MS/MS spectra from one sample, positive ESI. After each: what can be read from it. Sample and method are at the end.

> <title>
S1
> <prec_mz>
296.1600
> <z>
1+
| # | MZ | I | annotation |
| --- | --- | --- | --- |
| 1 | 84.0443 | 7 |  |
| 2 | 84.0808 | 15 | C5H10N+ |
| 3 | 85.0841 | 7 |  |
| 4 | 86.0965 | 7 |  |
| 5 | 102.0547 | 6 |  |
| 6 | 112.0369 | 214 | C3H7NNaO2+ |
| 7 | 120.0808 | 217 | C8H10N+ |
| 8 | 121.0842 | 237 |  |
| 9 | 130.0497 | 14 | C5H8NO3+ |
| 10 | 136.0754 | 13 | C8H10NO+ |
| 11 | 148.0609 | 36 | C5H10NO4+ |
| 12 | 149.0633 | 21 |  |
| 13 | 164.0683 | 113 | C7H11NNaO2+ |
| 14 | 207.1101 | 35 | C9H16N2NaO2+ loss of C3H7NO2 |
| 15 | 225.1211 | 236 | C9H18N2NaO3+ loss of C3H5NO |
| 16 | 278.1479 | 17 | C12H21N3NaO3+ loss of H2O |
| 17 | 296.1575 | 999 | precursor |
Assignment: C12H23N3NaO4+; most likely C12H23N3O4 as [M+Na]+. No structure assigned. Estimated probability 0.85. Observed at 31 s.

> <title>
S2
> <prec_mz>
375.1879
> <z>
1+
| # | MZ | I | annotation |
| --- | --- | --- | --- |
| 1 | 84.0445 | 238 | C4H6NO+ |
| 2 | 86.0966 | 126 | C5H12N+ |
| 3 | 88.0396 | 27 |  |
| 4 | 101.0710 | 62 | C4H9N2O+ |
| 5 | 104.0529 | 53 |  |
| 6 | 116.0709 | 36 |  |
| 7 | 127.0867 | 67 | C6H11N2O+ |
| 8 | 130.0500 | 23 |  |
| 9 | 141.1024 | 25 |  |
| 10 | 142.0864 | 82 | C7H12NO2+ |
| 11 | 143.0817 | 22 |  |
| 12 | 144.0656 | 999 | C6H10NO3+ |
| 13 | 147.0765 | 24 |  |
| 14 | 150.0585 | 45 |  |
| 15 | 157.1337 | 51 | C8H17N2O+ |
| 16 | 161.0922 | 992 | C6H13N2O3+ |
| 17 | 169.0975 | 47 | C8H13N2O2+ |
| 18 | 173.0924 | 20 |  |
| 19 | 181.0972 | 40 | C9H13N2O2+ |
| 20 | 185.1284 | 32 |  |
| 21 | 187.1078 | 427 | C8H15N2O3+ |
| 22 | 200.1391 | 25 |  |
| 23 | 208.1077 | 30 |  |
| 24 | 209.0919 | 26 |  |
| 25 | 215.1028 | 49 | C9H15N2O4+ |
| 26 | 244.1294 | 46 | C10H18N3O4+ |
| 27 | 357.1586 | 30 |  |
Assignment: C15H27N4O7+; most likely C15H26N4O7 as [M+H]+. No structure assigned. A better scan would help confirm this. Estimated probability 0.89. Observed at 34 s.

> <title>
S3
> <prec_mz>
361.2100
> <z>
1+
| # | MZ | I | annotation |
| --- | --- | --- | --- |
| 1 | 84.0445 | 125 | C4H6NO+ |
| 2 | 85.0285 | 88 | C4H5O2+ |
| 3 | 86.0965 | 999 | C5H12N+ |
| 4 | 101.0709 | 76 | C4H9N2O+ |
| 5 | 104.0530 | 94 |  |
| 6 | 116.0704 | 60 | C5H10NO2+ |
| 7 | 120.0657 | 115 | C4H10NO3+ |
| 8 | 127.0394 | 59 | C6H7O3+ |
| 9 | 129.0183 | 76 | C5H5O4+ |
| 10 | 131.0163 | 154 |  |
| 11 | 133.0318 | 57 |  |
| 12 | 134.0808 | 65 | C5H12NO3+ |
| 13 | 144.0657 | 337 | C6H10NO3+ |
| 14 | 150.0577 | 52 |  |
| 15 | 155.0816 | 136 | C7H11N2O2+ |
| 16 | 161.0923 | 361 | C6H13N2O3+ |
| 17 | 173.1287 | 208 | C8H17N2O2+ |
| 18 | 182.1288 | 53 | C9H16N3O+ |
| 19 | 183.1127 | 79 | C9H15N2O2+ |
| 20 | 184.1080 | 101 | C8H14N3O2+ |
| 21 | 195.0760 | 84 | C9H11N2O3+ |
| 22 | 196.1442 | 90 | C10H18N3O+ |
| 23 | 197.1286 | 84 | C10H17N2O2+ |
| 24 | 203.1394 | 58 | C9H19N2O3+ |
| 25 | 212.1031 | 83 | C9H14N3O3+ |
| 26 | 242.1508 | 65 | C11H20N3O3+ |
| 27 | 247.1111 | 455 |  |
| 28 | 284.1050 | 63 |  |
| 29 | 285.0899 | 460 |  |
| 30 | 317.1193 | 84 |  |
| 31 | 326.1178 | 79 |  |
| 32 | 326.1709 | 54 | C15H24N3O5+ loss of H2O + NH3 |
| 33 | 327.1009 | 664 |  |
| 34 | 343.1458 | 132 |  |
| 35 | 343.1922 | 90 |  |
| 36 | 344.1274 | 175 |  |
Assignment: C15H29N4O6+; most likely C15H28N4O6 as [M+H]+. No structure assigned. A better scan would help confirm this. Estimated probability 0.76. Observed at 35 s.
Ranked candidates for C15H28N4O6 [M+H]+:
Gln-Leu-Thr, CC(C)CC(NC(=O)C(N)CCC(N)=O)C(=O)NC(C(=O)O)C(C)O (0.08)
Gln-Ile-Thr, CCC(C)C(NC(=O)C(N)CCC(N)=O)C(=O)NC(C(=O)O)C(C)O (0.06)
not listed (0.86)

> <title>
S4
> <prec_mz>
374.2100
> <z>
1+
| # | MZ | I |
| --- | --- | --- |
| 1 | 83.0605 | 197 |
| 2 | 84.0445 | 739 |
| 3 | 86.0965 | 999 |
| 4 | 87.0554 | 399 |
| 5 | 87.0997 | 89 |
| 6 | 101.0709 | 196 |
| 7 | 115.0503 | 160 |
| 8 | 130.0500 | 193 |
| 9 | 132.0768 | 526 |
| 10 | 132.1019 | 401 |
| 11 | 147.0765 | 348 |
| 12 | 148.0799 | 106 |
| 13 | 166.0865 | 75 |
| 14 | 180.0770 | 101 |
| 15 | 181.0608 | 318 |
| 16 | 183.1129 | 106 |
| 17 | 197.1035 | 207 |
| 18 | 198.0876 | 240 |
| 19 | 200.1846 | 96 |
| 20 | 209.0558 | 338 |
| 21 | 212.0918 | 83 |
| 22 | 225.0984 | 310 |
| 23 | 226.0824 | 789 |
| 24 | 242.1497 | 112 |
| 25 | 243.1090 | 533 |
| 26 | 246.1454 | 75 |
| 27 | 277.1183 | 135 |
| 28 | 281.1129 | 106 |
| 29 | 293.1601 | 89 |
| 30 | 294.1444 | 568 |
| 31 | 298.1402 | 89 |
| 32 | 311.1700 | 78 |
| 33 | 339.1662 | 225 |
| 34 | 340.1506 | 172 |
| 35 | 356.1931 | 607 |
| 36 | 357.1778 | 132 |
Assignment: By mass alone: 130.0500 C5H8NO3+, 101.0709 C4H9N2O+, 87.0554 C3H7N2O+, 86.0965 C5H12N+, 84.0445 C4H6NO+, 83.0605 C4H7N2+. No confident formula. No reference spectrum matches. Observed at 39 s.

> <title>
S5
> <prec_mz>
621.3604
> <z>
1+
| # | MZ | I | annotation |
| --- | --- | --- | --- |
| 1 | 138.0525 | 82 | C5H9NNaO2+ |
| 2 | 233.1257 | 29 |  |
| 3 | 251.1364 | 185 |  |
| 4 | 296.1575 | 999 |  |
| 5 | 322.1738 | 117 |  |
| 6 | 348.1895 | 585 |  |
Assignment: C28H50N6NaO8+; most likely C14H25N3O4 as [2M+Na]+. No structure assigned. Another ion of the same compound would help confirm this. Estimated probability 0.76. Observed at 49 s.

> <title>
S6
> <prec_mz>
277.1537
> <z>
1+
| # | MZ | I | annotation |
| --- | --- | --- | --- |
| 1 | 86.0964 | 22 |  |
| 2 | 87.0440 | 38 |  |
| 3 | 132.0444 | 123 | C8H6NO+ |
| 4 | 146.0600 | 101 | C9H8NO+ |
| 5 | 190.0863 | 345 | C11H12NO2+ loss of C4H9NO |
| 6 | 218.0814 | 999 | C12H12NO3+ loss of C3H9N |
| 7 | 277.1543 | 585 | precursor |
Assignment: C15H21N2O3+; most likely C15H21N2O3 as [M]+. No structure assigned. Estimated probability 0.70. Observed at 83 s.
Ranked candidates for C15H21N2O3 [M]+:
C[N+](C)(C)CCOC(=O)CC1C(=O)Nc2ccccc21 (in silico) (0.13)
not listed (0.87)

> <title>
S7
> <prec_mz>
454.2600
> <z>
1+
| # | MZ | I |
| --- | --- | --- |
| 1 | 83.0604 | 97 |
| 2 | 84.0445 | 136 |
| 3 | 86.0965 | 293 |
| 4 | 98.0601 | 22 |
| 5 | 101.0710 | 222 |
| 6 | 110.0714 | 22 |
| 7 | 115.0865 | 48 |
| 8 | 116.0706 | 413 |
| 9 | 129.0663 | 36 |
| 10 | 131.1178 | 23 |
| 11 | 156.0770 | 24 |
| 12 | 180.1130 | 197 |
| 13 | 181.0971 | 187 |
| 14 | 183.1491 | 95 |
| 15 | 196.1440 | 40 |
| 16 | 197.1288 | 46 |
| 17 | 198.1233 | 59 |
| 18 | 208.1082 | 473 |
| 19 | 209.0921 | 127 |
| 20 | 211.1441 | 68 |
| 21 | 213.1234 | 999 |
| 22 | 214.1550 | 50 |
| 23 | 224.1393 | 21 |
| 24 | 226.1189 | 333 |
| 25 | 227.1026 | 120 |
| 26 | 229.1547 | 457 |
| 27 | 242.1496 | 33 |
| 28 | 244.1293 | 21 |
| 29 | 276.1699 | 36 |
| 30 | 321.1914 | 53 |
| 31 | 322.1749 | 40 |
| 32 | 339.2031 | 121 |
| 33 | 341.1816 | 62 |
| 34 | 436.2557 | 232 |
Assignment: By mass alone: 116.0706 C5H10NO2+, 101.0710 C4H9N2O+, 86.0965 C5H12N+, 84.0445 C4H6NO+, 83.0604 C4H7N2+. No confident formula. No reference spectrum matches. Observed at 107 s.

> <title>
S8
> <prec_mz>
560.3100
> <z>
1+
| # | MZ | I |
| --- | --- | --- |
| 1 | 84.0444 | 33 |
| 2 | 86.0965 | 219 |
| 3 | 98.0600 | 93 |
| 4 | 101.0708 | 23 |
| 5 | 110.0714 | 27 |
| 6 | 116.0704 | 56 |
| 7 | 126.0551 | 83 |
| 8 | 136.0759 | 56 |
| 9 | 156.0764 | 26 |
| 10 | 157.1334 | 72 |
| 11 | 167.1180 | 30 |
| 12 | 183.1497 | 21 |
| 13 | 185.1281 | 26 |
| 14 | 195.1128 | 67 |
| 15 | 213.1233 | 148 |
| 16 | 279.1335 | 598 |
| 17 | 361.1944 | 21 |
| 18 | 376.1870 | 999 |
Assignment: By mass alone: 116.0704 C5H10NO2+, 86.0965 C5H12N+. No confident formula. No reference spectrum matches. Observed at 129 s.

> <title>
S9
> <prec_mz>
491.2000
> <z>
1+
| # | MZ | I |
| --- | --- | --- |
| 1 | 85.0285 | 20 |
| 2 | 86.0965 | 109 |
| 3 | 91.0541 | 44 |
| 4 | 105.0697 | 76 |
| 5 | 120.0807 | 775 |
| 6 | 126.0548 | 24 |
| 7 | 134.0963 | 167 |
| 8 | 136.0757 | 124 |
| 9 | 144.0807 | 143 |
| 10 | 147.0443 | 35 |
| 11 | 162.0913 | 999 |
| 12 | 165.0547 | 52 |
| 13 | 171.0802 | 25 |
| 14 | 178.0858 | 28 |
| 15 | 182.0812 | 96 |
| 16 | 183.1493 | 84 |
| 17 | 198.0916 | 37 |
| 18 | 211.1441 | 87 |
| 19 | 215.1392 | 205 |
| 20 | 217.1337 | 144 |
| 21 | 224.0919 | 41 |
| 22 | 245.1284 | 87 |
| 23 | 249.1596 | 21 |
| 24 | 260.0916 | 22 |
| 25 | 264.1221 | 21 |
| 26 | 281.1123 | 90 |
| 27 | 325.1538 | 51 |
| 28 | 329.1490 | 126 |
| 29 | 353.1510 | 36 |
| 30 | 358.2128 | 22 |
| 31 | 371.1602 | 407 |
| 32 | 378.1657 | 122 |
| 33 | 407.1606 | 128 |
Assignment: Neutral losses: C6H10O5 to 329.1490. By mass alone: 144.0807 C10H10N+, 134.0963 C9H12N+, 120.0807 C8H10N+, 105.0697 C8H9+, 86.0965 C5H12N+. No confident formula. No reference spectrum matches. Observed at 142 s.

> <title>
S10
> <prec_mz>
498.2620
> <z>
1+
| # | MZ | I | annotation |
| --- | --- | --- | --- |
| 1 | 84.0444 | 53 | C4H6NO+ |
| 2 | 85.0284 | 59 | C4H5O2+ |
| 3 | 86.0966 | 964 | C5H12N+ |
| 4 | 101.0708 | 53 | C4H9N2O+ |
| 5 | 116.0706 | 127 | C5H10NO2+ |
| 6 | 120.0808 | 973 | C8H10N+ |
| 7 | 128.1071 | 619 | C7H14NO+ |
| 8 | 144.0812 | 60 | C10H10N+ |
| 9 | 145.0284 | 268 | C9H5O2+ |
| 10 | 146.0600 | 113 | C9H8NO+ |
| 11 | 162.0913 | 934 | C10H12NO+ |
| 12 | 177.0548 | 999 | C10H9O3+ |
| 13 | 183.0913 | 55 | C12H11N2+ |
| 14 | 189.1240 | 145 | C8H17N2O3+ |
| 15 | 212.1279 | 66 | C11H18NO3+ |
| 16 | 223.1081 | 162 | C11H15N2O3+ |
| 17 | 229.1703 | 171 | C15H21N2+ |
| 18 | 233.1652 | 365 | C14H21N2O+ |
| 19 | 234.1125 | 721 | C13H16NO3+ |
| 20 | 244.1292 | 58 | C10H18N3O4+ |
| 21 | 246.1126 | 60 | C14H16NO3+ |
| 22 | 248.1274 | 49 | C14H18NO3+ |
| 23 | 257.1647 | 124 | C16H21N2O+ |
| 24 | 261.1605 | 209 | C15H21N2O2+ |
| 25 | 275.1749 | 580 | C16H23N2O2+ |
| 26 | 284.1956 | 43 | C14H26N3O3+ |
| 27 | 285.1587 | 181 | C17H21N2O2+ |
| 28 | 303.1690 | 237 | C17H23N2O3+ |
| 29 | 305.1849 | 188 | C17H25N2O3+ |
| 30 | 311.1750 | 122 | C19H23N2O2+ |
| 31 | 322.2122 | 478 | C17H28N3O3+ |
| 32 | 336.1922 | 73 | C17H26N3O4+ |
| 33 | 359.1953 | 66 | C20H27N2O4+ |
| 34 | 378.2020 | 243 | C19H28N3O5+ |
| 35 | 414.2024 | 44 | C22H28N3O5+ loss of C5H8O |
| 36 | 498.2606 | 569 | precursor |
Assignment: Di-feruloyl-spermidine, COc1cc(C=CC(=O)NCCCCNCCCNC(=O)C=Cc2ccc(O)c(OC)c2)ccc1O or a close isomer (C27H35N3O6, [M+H]+). A better scan would help confirm this. Estimated probability 0.90. Observed at 157 s.
Ranked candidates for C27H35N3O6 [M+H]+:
Di-feruloyl-spermidine, COc1cc(C=CC(=O)NCCCCNCCCNC(=O)C=Cc2ccc(O)c(OC)c2)ccc1O (0.38)
COc1cc(C=CC(=O)NCCCN(CCCCN)C(=O)C=Cc2ccc(O)c(OC)c2)ccc1O (0.13)
COc1cc(C=CC(=O)NCCCCN(CCCN)C(=O)C=Cc2ccc(O)c(OC)c2)ccc1O (0.09)
not listed (0.40)

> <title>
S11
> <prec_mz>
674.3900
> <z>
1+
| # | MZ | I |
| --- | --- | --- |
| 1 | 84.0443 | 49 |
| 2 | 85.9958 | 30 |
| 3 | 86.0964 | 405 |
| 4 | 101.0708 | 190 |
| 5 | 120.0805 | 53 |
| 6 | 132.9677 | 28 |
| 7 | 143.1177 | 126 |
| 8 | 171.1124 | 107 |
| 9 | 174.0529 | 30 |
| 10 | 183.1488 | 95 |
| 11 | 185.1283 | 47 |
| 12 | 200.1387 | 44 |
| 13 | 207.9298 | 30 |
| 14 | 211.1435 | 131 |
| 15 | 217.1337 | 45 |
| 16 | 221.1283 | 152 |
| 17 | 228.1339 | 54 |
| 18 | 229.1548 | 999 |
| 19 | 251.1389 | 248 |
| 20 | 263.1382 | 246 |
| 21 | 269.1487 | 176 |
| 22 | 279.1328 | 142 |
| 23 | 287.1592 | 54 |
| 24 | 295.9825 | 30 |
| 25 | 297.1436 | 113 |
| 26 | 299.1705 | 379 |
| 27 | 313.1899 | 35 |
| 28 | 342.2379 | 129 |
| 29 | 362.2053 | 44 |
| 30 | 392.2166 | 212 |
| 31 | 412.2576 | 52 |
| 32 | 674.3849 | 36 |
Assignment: By mass alone: 120.0805 C8H10N+, 101.0708 C4H9N2O+, 86.0964 C5H12N+. No confident formula. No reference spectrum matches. Observed at 178 s.

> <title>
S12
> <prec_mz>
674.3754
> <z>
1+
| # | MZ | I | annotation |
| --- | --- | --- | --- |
| 1 | 81.0703 | 43 | C6H9+ |
| 2 | 85.0286 | 193 | C4H5O2+ |
| 3 | 86.0967 | 79 |  |
| 4 | 88.9802 | 43 |  |
| 5 | 97.0283 | 154 | C5H5O2+ |
| 6 | 109.1014 | 76 | C8H13+ |
| 7 | 127.0387 | 149 | C6H7O3+ |
| 8 | 135.1167 | 48 | C10H15+ |
| 9 | 141.0181 | 327 | C6H5O4+ |
| 10 | 145.0496 | 194 | C6H9O4+ |
| 11 | 145.1017 | 58 | C11H13+ |
| 12 | 149.1319 | 72 | C11H17+ |
| 13 | 152.0874 | 40 |  |
| 14 | 159.1173 | 89 | C12H15+ |
| 15 | 161.1316 | 68 | C12H17+ |
| 16 | 163.0612 | 46 |  |
| 17 | 165.1273 | 54 | C11H17O+ |
| 18 | 173.1324 | 57 | C13H17+ |
| 19 | 177.0535 | 46 | C10H9O3+ |
| 20 | 187.1479 | 187 | C14H19+ |
| 21 | 196.0069 | 39 |  |
| 22 | 201.1633 | 70 | C15H21+ |
| 23 | 237.9691 | 39 |  |
| 24 | 257.2269 | 159 | C19H29+ |
| 25 | 283.2415 | 999 | C21H31+ |
| 26 | 301.2502 | 89 |  |
| 27 | 363.0828 | 40 |  |
| 28 | 398.2053 | 82 |  |
| 29 | 561.2697 | 175 | C30H41O10+ |
Assignment: C33H56NO13+; most likely C33H52O13 as [M+NH4]+. No structure assigned. Likely class: Steroids and steroid derivatives. Estimated probability 0.89. Observed at 197 s.

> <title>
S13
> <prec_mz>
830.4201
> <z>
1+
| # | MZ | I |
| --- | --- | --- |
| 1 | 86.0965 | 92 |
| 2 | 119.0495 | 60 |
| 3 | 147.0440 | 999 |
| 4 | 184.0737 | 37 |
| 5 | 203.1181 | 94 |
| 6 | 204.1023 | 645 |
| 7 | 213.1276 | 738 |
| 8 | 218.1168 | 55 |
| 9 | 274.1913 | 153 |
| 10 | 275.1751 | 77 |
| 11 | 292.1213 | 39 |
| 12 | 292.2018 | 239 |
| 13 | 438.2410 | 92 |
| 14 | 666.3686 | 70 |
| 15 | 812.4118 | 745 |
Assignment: Neutral losses: H2O to 812.4118. By mass alone: 86.0965 C5H12N+. No confident formula. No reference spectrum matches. Observed at 204 s.

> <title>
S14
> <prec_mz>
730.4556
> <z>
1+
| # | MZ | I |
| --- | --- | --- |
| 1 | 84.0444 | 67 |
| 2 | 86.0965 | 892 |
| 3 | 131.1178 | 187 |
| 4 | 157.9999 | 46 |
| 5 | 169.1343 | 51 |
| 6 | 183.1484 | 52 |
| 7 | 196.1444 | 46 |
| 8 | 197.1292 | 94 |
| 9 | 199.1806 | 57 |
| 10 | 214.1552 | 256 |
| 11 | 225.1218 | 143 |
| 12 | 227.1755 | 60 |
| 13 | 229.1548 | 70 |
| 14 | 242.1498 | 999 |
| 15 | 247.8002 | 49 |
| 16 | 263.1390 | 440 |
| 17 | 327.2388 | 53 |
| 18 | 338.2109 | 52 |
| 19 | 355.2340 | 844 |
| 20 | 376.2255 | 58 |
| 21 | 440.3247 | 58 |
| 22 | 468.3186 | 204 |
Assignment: By mass alone: 169.1343 C9H17N2O+, 86.0965 C5H12N+, 84.0444 C4H6NO+. No confident formula. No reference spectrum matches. Observed at 207 s.

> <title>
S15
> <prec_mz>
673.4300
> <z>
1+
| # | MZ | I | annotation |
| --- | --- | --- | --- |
| 1 | 86.0966 | 950 | C5H12N+ |
| 2 | 120.0807 | 62 | C8H10N+ |
| 3 | 157.1336 | 330 | C8H17N2O+ |
| 4 | 181.1434 | 47 |  |
| 5 | 185.1281 | 664 | C9H17N2O2+ |
| 6 | 199.1804 | 115 | C11H23N2O+ |
| 7 | 217.1336 | 64 | C13H17N2O+ |
| 8 | 227.1761 | 206 | C12H23N2O2+ |
| 9 | 229.1552 | 79 | C11H21N2O3+ |
| 10 | 233.0052 | 55 |  |
| 11 | 253.1916 | 105 | C14H25N2O2+ |
| 12 | 263.1389 | 999 | C14H19N2O3+ |
| 13 | 277.3220 | 45 |  |
| 14 | 298.2120 | 703 | C15H28N3O3+ |
| 15 | 376.2236 | 98 | C20H30N3O4+ |
| 16 | 383.3008 | 72 | C20H39N4O3+ |
| 17 | 553.3015 | 83 |  |
| 18 | 616.2142 | 60 |  |
Assignment: Tentative composition C32H61N6O7S+. Estimated probability 0.51. Observed at 207 s.
Ranked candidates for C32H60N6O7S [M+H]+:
CCC(C)C(NC(=O)C(C)N)C(=O)NC(C(=O)NC(C(=O)NC(C(=O)NC(CCSC)C(=O)O)C(C)CC)C(C)CC)C(C)CC (in silico) (0.10)
not listed (0.90)

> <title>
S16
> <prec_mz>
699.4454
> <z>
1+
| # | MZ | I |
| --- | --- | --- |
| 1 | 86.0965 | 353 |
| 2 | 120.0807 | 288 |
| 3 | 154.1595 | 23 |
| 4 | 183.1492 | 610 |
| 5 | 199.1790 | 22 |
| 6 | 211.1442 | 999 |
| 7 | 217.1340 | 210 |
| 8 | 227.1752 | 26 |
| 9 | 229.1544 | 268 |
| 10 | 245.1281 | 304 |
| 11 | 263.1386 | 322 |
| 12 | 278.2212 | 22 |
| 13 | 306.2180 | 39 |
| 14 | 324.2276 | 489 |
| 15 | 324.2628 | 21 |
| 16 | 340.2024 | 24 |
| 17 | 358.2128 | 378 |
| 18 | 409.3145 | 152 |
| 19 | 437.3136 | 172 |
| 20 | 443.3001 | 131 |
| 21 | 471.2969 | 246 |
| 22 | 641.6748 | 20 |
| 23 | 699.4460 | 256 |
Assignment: By mass alone: 120.0807 C8H10N+, 86.0965 C5H12N+. No confident formula. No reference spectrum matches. Observed at 214 s.

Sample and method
Organism: Zea mays, Bacillus subtilis
Instrument: Q-Exactive
Preparation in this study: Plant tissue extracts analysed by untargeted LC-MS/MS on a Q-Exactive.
Sample: time: time point T1; material: seed
Project: Corn Time Laps II
